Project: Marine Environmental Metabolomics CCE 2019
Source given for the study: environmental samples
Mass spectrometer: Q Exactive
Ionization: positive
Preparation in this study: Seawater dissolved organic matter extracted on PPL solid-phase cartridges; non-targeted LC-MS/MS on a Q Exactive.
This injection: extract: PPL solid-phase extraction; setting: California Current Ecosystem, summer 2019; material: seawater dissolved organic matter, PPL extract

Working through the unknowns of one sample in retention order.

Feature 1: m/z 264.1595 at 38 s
m=84.0450 i=1 [C4H6NO+] / m=111.0445 i=1 [C6H7O2+] / m=126.0553 i=1 [C6H8NO2+]
m=160.1120 i=2 [C11H14N+] / m=176.1067 i=2 [C11H14NO+] / m=190.0864 i=1 [C11H12NO2+]
m=190.1225 i=2 [C12H16NO+] / m=196.0968 i=1 [C10H14NO3+] / m=200.1067 i=1 [C13H14NO+]
m=202.1230 i=2 [C13H16NO+] / m=204.1020 i=2 [C12H14NO2+] / m=204.1380 i=2 [C13H18NO+]
m=214.1076 i=1 / m=218.1176 i=4 [C13H16NO2+] / m=218.1531 i=1
m=220.1328 i=2 / m=222.1119 i=1 / m=228.1042 i=1
m=232.1176 i=1 / m=246.1122 i=8 / m=246.1514 i=3
m=264.1597 i=100 [precursor]
Interpretation: Tentative composition C15H22NO3+. (p = 0.80)

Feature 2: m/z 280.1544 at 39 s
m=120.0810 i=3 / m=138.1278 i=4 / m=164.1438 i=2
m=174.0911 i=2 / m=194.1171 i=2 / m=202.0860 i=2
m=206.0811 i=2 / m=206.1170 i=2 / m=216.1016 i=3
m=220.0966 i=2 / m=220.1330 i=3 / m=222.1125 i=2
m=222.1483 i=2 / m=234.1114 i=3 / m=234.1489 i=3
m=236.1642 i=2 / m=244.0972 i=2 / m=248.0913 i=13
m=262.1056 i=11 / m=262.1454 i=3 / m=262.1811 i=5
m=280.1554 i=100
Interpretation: Composition C15H22NO4+; not identified further. A better scan would help confirm this.

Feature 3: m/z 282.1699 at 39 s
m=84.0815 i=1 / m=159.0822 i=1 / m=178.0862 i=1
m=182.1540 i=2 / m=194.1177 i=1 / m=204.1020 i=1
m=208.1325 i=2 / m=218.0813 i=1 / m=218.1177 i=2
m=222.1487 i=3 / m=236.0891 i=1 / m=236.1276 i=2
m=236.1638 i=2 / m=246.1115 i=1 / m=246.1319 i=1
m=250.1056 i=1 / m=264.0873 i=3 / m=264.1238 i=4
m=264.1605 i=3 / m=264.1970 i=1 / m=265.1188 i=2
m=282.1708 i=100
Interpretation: C15H24NO4+; most likely C15H23NO4 as [M+H]+. No structure assigned.

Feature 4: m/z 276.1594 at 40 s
m=84.0448 i=1 [C4H6NO+] / m=98.0605 i=1 [C5H8NO+] / m=104.1073 i=1 [C5H14NO+]
m=110.0604 i=1 [C6H8NO+] / m=124.0762 i=1 [C7H10NO+] / m=134.0601 i=1 [C8H8NO+]
m=138.0555 i=1 [C7H8NO2+] / m=152.0711 i=1 [C8H10NO2+] / m=176.1434 i=1 [C12H18N+]
m=202.1234 i=1 [C13H16NO+] / m=214.1590 i=1 [C15H20N+] / m=216.1033 i=1 [C13H14NO2+]
m=216.1381 i=1 [C14H18NO+] / m=230.1181 i=2 [C14H16NO2+] / m=230.1536 i=2
m=232.1327 i=1 / m=232.1699 i=1 [C15H22NO+] / m=244.1155 i=1
m=258.1141 i=1 / m=258.1528 i=4 / m=259.1096 i=1
m=276.1602 i=100 [precursor]
Interpretation: Composition C16H22NO3+; not identified further. (p = 1.00).
Possible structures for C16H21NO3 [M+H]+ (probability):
O=C1CC2=C(CCCN3CCC4=CCC(O)CC423)CO1 (11%)
Annotine, CC12CC34C5CCCN3CC=CC4(O)C1CC5OC2=O (7%)
Annotinine, CC1CC23C4CCCN2CC2OC2C13C1CC4OC1=O (5%)
not listed (77%)

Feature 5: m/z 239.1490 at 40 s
m=89.0603 i=100 [C4H9O2+] / m=133.0861 i=43 [C6H13O3+] / m=151.0966 i=3
m=177.1126 i=4 / m=195.1241 i=3 / m=221.0946 i=2
m=221.1293 i=3
Interpretation: Likely pentaethylene glycol, OCCOCCOCCOCCOCCO or a close isomer (C10H22O6, [M+H]+). Likely class: Organooxygen compounds. (p = 0.81).
Possible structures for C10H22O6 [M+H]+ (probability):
pentaethylene glycol, OCCOCCOCCOCCOCCO (45%)
not listed (55%)

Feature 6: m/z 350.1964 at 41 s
m=96.0812 i=1 [C6H10N+] / m=110.0605 i=1 [C6H8NO+] / m=111.0443 i=2 [C6H7O2+]
m=125.0600 i=1 [C7H9O2+] / m=126.0551 i=3 [C6H8NO2+] / m=138.0551 i=3 [C7H8NO2+]
m=144.0657 i=1 [C6H10NO3+] / m=168.0654 i=1 [C8H10NO3+] / m=170.0808 i=1 [C8H12NO3+]
m=297.0959 i=1 / m=304.1204 i=1 / m=304.1565 i=1
m=306.1718 i=1 [C17H24NO4+] / m=306.2076 i=1 [C18H28NO3+] / m=315.1033 i=1
m=318.1389 i=1 / m=332.1146 i=3 / m=332.1530 i=3
m=332.1892 i=5 / m=333.1104 i=2 / m=333.1429 i=2
m=350.1962 i=100 [precursor]
Interpretation: Tentative composition C19H28NO5+. A better scan would help confirm this. (p = 0.79)

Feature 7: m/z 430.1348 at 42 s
m=243.1022 i=19 [C15H15O3+] / m=257.0810 i=21 [C15H13O4+] / m=271.0966 i=22 [C16H15O4+]
m=285.1133 i=21 [C17H17O4+] / m=287.0925 i=24 [C16H15O5+] / m=303.0867 i=42 [C16H15O6+]
m=303.1239 i=27 [C17H19O5+] / m=313.1071 i=27 / m=321.0985 i=27 [C16H17O7+]
m=331.0872 i=44 / m=331.1137 i=48 / m=349.0921 i=81 [C17H17O8+]
m=349.1296 i=40 / m=353.0874 i=19 [C16H17O9+] / m=359.0745 i=27
m=359.1126 i=31 / m=367.1040 i=45 [C17H19O9+] / m=377.0817 i=53
m=377.1276 i=52 / m=395.0927 i=100 / m=395.1369 i=36
m=413.1009 i=54
Interpretation: C18H24NO11+; most likely C18H20O11 as [M+NH4]+. No structure assigned. (p = 0.93)

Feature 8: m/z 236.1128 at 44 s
m=84.0450 i=38 [C4H6NO+] / m=96.0449 i=18 [C5H6NO+] / m=97.0288 i=13 [C5H5O2+]
m=98.0605 i=19 [C5H8NO+] / m=100.0764 i=6 [C5H10NO+] / m=108.0448 i=9 [C6H6NO+]
m=109.0287 i=8 [C6H5O2+] / m=111.0444 i=11 [C6H7O2+] / m=126.0552 i=97 [C6H8NO2+]
m=127.0391 i=5 [C6H7O3+] / m=128.0708 i=6 [C6H10NO2+] / m=138.0550 i=100 [C7H8NO2+]
m=140.0705 i=20 [C7H10NO2+] / m=141.0546 i=11 [C7H9O3+] / m=144.0656 i=30 [C6H10NO3+]
m=158.0813 i=22 [C7H12NO3+] / m=168.0656 i=26 [C8H10NO3+] / m=182.0811 i=21 [C9H12NO3+]
m=186.0763 i=20 [C8H12NO4+] / m=200.0916 i=22 [C9H14NO4+] / m=204.0865 i=17 [C8H14NO5+]
m=218.1021 i=20 [C9H16NO5+]
Interpretation: Likely Methyl 2-acetamido-2-deoxy-glucopyranoside, COC1OC(CO)C(O)C(O)C1NC(C)=O or a close isomer (C9H17NO6, [M+H]+). Likely class: Organooxygen compounds. (p = 0.77)

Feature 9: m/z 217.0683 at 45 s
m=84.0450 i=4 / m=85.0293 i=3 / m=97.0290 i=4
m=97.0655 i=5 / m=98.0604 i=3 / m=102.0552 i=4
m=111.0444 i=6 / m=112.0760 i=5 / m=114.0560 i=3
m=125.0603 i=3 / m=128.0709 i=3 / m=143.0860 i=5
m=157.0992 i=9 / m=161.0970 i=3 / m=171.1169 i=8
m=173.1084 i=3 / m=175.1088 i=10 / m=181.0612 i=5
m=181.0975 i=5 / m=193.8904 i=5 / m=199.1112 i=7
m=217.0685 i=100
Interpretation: Tentative composition C7H14NaO6+. A better scan would help confirm this.

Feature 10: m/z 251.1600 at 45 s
m=82.0658 i=4 [C5H8N+] / m=83.0497 i=6 [C5H7O+] / m=84.0450 i=7 [C4H6NO+]
m=85.0289 i=2 / m=98.0606 i=2 / m=110.0605 i=5 [C6H8NO+]
m=111.0444 i=21 [C6H7O2+] / m=126.0552 i=16 [C6H8NO2+] / m=128.0708 i=34 [C6H10NO2+]
m=152.0706 i=4 [C8H10NO2+] / m=156.0655 i=3 / m=170.0813 i=100 [C8H12NO3+]
m=188.0919 i=54 [C8H14NO4+] / m=205.1222 i=2 / m=206.1019 i=6
m=233.0923 i=3 / m=233.1205 i=2
Interpretation: C10H23N2O5+; most likely C10H19NO5 as [M+NH4]+. No structure assigned. Likely class: Organooxygen compounds. (p = 0.80)

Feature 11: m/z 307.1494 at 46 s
m=110.0604 i=43 [C6H8NO+] / m=111.0447 i=28 [C6H7O2+] / m=126.0553 i=34 [C6H8NO2+]
m=134.0602 i=28 [C8H8NO+] / m=135.0441 i=39 [C8H7O2+] / m=138.0548 i=27 [C7H8NO2+]
m=151.0861 i=29 [C8H11N2O+] / m=152.0710 i=43 [C8H10NO2+] / m=170.0618 i=51
m=173.0965 i=36 / m=194.0820 i=44 [C10H12NO3+] / m=201.1270 i=31
m=212.0726 i=69 / m=229.1212 i=35 / m=235.1082 i=42 [C12H15N2O3+]
m=243.1374 i=34 / m=244.0986 i=31 / m=253.1182 i=45 [C12H17N2O4+]
m=262.1099 i=41 / m=271.1301 i=57 [C12H19N2O5+] / m=289.1155 i=38
m=289.1431 i=100
Interpretation: C12H23N2O7+; most likely C12H22N2O7 as [M+H]+. No structure assigned. A better scan would help confirm this. (p = 0.85)

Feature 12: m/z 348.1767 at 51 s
m=98.0606 i=6 [C5H8NO+] / m=110.0605 i=10 [C6H8NO+] / m=125.0714 i=5 [C6H9N2O+]
m=128.0710 i=6 [C6H10NO2+] / m=134.0601 i=10 [C8H8NO+] / m=135.0445 i=10 [C8H7O2+]
m=136.0622 i=18 / m=138.0550 i=5 [C7H8NO2+] / m=152.0707 i=10 [C8H10NO2+]
m=180.0656 i=7 [C9H10NO3+] / m=193.0977 i=5 / m=194.0814 i=12
m=195.0641 i=5 / m=212.0915 i=7 [C10H14NO4+] / m=235.1084 i=9 [C12H15N2O3+]
m=253.1181 i=6 / m=289.1396 i=9 [C12H21N2O6+] / m=290.1234 i=12
m=313.1399 i=11 [C14H21N2O6+] / m=330.1671 i=13 [C14H24N3O6+] / m=331.1506 i=24 [C14H23N2O7+]
m=348.1783 i=100 [precursor]
Interpretation: Tentative composition C14H26N3O7+. (p = 0.52)

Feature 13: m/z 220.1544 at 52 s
m=83.0497 i=41 [C5H7O+] / m=84.0449 i=25 [C4H6NO+] / m=85.0290 i=34 [C4H5O2+]
m=86.0606 i=17 [C4H8NO+] / m=98.0605 i=19 [C5H8NO+] / m=99.0445 i=27 [C5H7O2+]
m=100.0761 i=27 [C5H10NO+] / m=110.0604 i=76 [C6H8NO+] / m=111.0444 i=72 [C6H7O2+]
m=113.0600 i=28 [C6H9O2+] / m=125.0599 i=28 [C7H9O2+] / m=126.0552 i=23
m=128.0708 i=95 / m=142.0863 i=56 [C7H12NO2+] / m=152.0707 i=40
m=160.0970 i=30 [C7H14NO3+] / m=170.0812 i=73 / m=184.0969 i=24
m=188.0920 i=23 / m=188.1286 i=16 [C9H18NO3+] / m=202.1072 i=53
m=220.1545 i=100 [precursor]
Interpretation: C10H22NO4+; most likely C10H21NO4 as [M+H]+. No structure assigned. (p = 0.78)

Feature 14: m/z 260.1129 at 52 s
m=84.0449 i=18 [C4H6NO+] / m=84.0814 i=14 [C5H10N+] / m=86.0971 i=13 [C5H12N+]
m=88.0763 i=100 [C4H10NO+] / m=98.0608 i=8 [C5H8NO+] / m=110.0606 i=8 [C6H8NO+]
m=116.0712 i=7 [C5H10NO2+] / m=125.0233 i=14 [C6H5O3+] / m=130.0866 i=7 [C6H12NO2+]
m=147.0766 i=12 / m=151.0396 i=6 [C8H7O3+] / m=152.0709 i=6 [C8H10NO2+]
m=153.0190 i=12 / m=165.0550 i=8 [C9H9O3+] / m=169.0497 i=10 [C8H9O4+]
m=192.0663 i=7 [C10H10NO3+] / m=201.1134 i=56 [C10H17O4+] / m=210.0765 i=8 [C10H12NO4+]
m=224.0928 i=6 [C11H14NO4+] / m=242.1018 i=43 / m=242.1394 i=9
m=260.1106 i=25
Interpretation: Tentative composition C11H18NO6+. (p = 0.75)

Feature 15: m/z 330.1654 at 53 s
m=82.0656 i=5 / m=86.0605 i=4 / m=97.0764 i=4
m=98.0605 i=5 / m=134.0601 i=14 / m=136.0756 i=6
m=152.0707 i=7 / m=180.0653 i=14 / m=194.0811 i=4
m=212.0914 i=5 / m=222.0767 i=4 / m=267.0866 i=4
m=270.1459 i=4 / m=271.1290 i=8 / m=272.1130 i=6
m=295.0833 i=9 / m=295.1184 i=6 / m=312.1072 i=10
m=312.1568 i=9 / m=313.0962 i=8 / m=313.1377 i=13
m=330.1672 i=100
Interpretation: Precursor loses H2O to 312.1568, C2H4O2 to 270.1459. Fragments with one fitting formula: 152.0707 C8H10NO2+, 134.0601 C8H8NO+, 98.0605 C5H8NO+, 97.0764 C5H9N2+, 86.0605 C4H8NO+, 82.0656 C5H8N+.

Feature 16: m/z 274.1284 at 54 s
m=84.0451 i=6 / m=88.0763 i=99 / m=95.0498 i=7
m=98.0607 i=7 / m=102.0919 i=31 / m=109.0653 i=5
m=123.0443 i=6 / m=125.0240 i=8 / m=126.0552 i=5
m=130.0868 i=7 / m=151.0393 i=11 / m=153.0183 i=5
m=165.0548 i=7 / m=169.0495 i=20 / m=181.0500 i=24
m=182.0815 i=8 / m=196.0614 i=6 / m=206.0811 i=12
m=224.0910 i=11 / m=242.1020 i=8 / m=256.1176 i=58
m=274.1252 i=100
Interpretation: Fragments with one fitting formula: 130.0868 C6H12NO2+, 126.0552 C6H8NO2+, 125.0240 C6H5O3+, 123.0443 C7H7O2+, 109.0653 C7H9O+, 102.0919 C5H12NO+, 98.0607 C5H8NO+, 95.0498 C6H7O+, 88.0763 C4H10NO+, 84.0451 C4H6NO+.

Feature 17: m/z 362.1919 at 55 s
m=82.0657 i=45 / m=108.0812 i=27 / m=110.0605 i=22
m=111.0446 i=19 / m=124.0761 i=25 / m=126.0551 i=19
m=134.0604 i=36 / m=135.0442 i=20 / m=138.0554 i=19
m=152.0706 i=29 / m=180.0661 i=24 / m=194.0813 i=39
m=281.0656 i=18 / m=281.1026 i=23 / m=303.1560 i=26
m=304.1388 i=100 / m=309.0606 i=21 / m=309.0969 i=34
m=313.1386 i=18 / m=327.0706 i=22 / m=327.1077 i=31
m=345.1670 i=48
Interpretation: Precursor loses NH3 to 345.1670. Fragments with one fitting formula: 152.0706 C8H10NO2+, 138.0554 C7H8NO2+, 126.0551 C6H8NO2+, 124.0761 C7H10NO+, 111.0446 C6H7O2+, 110.0605 C6H8NO+, 108.0812 C7H10N+, 82.0657 C5H8N+.

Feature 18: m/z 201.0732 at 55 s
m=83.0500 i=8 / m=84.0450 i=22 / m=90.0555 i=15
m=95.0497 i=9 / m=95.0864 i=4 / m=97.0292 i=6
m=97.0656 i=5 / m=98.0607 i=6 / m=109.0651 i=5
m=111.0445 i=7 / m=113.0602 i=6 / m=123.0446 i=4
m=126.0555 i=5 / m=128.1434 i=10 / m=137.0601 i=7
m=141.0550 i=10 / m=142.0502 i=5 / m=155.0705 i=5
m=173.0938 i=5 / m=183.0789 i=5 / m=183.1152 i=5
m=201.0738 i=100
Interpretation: Tentative composition C7H14NaO5+. A better scan would help confirm this.

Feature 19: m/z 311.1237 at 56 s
m=110.0604 i=6 [C6H8NO+] / m=124.0759 i=4 [C7H10NO+] / m=136.0763 i=7 [C8H10NO+]
m=138.0553 i=4 [C7H8NO2+] / m=161.0964 i=4 [C11H13O+] / m=173.0956 i=4
m=209.1165 i=11 / m=237.1106 i=8 / m=247.1088 i=7 [C13H15N2O3+]
m=248.0923 i=6 [C13H14NO4+] / m=249.1242 i=6 [C13H17N2O3+] / m=251.1027 i=5 [C12H15N2O4+]
m=265.0841 i=5 / m=265.1193 i=11 [C13H17N2O4+] / m=265.1559 i=5
m=275.1026 i=5 [C14H15N2O4+] / m=276.0869 i=4 [C14H14NO5+] / m=293.0780 i=8
m=293.1140 i=30 [C14H17N2O5+] / m=293.1490 i=7 / m=294.0992 i=14
m=311.1249 i=100 [precursor]
Interpretation: C14H19N2O6+; most likely C14H18N2O6 as [M+H]+. No structure assigned. (p = 0.82)

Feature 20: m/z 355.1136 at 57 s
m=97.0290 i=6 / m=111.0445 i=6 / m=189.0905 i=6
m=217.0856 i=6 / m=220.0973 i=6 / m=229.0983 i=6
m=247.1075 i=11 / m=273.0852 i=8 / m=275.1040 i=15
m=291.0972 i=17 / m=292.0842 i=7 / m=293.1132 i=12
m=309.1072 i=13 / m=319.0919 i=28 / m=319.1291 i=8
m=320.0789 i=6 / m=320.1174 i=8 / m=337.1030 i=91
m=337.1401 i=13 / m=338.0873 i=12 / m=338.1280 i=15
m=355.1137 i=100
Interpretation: C15H19N2O8+; most likely C15H18N2O8 as [M+H]+. No structure assigned.

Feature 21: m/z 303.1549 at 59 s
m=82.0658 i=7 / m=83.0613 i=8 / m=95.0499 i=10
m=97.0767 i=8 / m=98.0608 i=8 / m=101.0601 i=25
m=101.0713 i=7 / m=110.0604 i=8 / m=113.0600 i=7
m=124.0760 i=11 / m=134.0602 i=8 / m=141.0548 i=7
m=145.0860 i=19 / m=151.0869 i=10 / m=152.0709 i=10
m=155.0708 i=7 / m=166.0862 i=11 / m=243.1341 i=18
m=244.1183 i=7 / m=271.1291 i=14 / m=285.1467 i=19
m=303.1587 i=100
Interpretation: Precursor loses CH4O to 271.1291, C2H4O2 to 243.1341. Fragments with one fitting formula: 155.0708 C8H11O3+, 152.0709 C8H10NO2+, 151.0869 C8H11N2O+, 145.0860 C7H13O3+, 141.0548 C7H9O3+, 124.0760 C7H10NO+, 113.0600 C6H9O2+, 110.0604 C6H8NO+, 101.0713 C4H9N2O+, 101.0601 C5H9O2+, 98.0608 C5H8NO+, 97.0767 C5H9N2+, 95.0499 C6H7O+, 82.0658 C5H8N+.

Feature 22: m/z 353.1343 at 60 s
m=85.0289 i=6 [C4H5O2+] / m=110.0605 i=7 [C6H8NO+] / m=124.0760 i=6 [C7H10NO+]
m=128.0709 i=6 [C6H10NO2+] / m=138.0553 i=6 [C7H8NO2+] / m=152.0708 i=6 [C8H10NO2+]
m=157.1015 i=6 [C12H13+] / m=175.1161 i=6 / m=218.0811 i=6 [C12H12NO3+]
m=289.1175 i=10 [C12H19NO7+•] / m=291.1338 i=8 / m=293.1130 i=8
m=307.0907 i=8 / m=307.1286 i=11 / m=317.0764 i=6
m=317.1118 i=11 / m=318.0984 i=7 [C16H16NO6+] / m=335.0863 i=21
m=335.1241 i=43 [C16H19N2O6+] / m=335.1619 i=12 / m=336.1111 i=18
m=353.1355 i=100 [precursor]
Interpretation: Tentative composition C16H21N2O7+. (p = 0.63)
